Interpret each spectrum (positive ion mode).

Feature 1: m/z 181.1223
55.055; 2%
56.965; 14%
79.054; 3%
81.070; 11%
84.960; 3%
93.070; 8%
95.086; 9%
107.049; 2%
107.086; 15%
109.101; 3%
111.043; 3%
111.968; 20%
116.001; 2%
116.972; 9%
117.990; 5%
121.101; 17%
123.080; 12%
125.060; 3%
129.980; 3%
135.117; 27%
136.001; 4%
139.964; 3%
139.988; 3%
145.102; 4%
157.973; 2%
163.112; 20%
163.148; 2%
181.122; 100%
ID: Losses from the precursor: H2O to 163.112, 2 H2O to 145.102, CH2O2 to 135.117, C2H4O2 to 121.101. Tentatively Dihydroactinidiolide, CC1(C)CCCC2(C)OC(=O)C=C12 (C11H16O2, [M+H]+). Confidence 0.61. It comes off at 3.2 min.
Ranked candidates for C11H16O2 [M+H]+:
  0.61 Dihydroactinidiolide, CC1(C)CCCC2(C)OC(=O)C=C12
  0.07 3,4-dimethyl-1-oxaspiro[4.5]dec-3-en-2-one, CC1=C(C)C2(CCCCC2)OC1=O
  0.03 CC1=C(C)C2(C)CC(=O)OC2(C)C1
  0.29 something else

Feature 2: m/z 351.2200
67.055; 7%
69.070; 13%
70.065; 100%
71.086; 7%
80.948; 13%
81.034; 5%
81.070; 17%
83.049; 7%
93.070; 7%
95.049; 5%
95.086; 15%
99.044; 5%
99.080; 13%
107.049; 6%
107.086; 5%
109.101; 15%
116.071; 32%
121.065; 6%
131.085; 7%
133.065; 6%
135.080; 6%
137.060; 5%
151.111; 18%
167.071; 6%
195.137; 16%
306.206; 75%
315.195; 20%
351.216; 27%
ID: By mass alone: 116.071 C5H10NO2+, 109.101 C8H13+, 95.086 C7H11+, 93.070 C7H9+, 81.070 C6H9+, 70.065 C4H8N+, 69.070 C5H9+, 67.055 C5H7+. It comes off at 3.2 min.

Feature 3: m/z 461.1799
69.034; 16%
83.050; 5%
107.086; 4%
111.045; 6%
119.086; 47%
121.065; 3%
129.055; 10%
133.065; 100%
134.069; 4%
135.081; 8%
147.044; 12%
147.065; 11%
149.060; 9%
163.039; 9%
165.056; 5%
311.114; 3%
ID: Best ion formula, uncertain: C24H29O9+. Confidence 0.51. It comes off at 3.2 min.

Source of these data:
Source given for the study: environmental samples
MS platform: Q Exactive
Preparation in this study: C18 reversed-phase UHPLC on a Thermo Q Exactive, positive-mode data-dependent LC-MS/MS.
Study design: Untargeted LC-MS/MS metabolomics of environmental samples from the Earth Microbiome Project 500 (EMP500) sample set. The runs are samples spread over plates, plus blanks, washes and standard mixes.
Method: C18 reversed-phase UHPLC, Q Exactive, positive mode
Title: EMP 500 Metabolomics
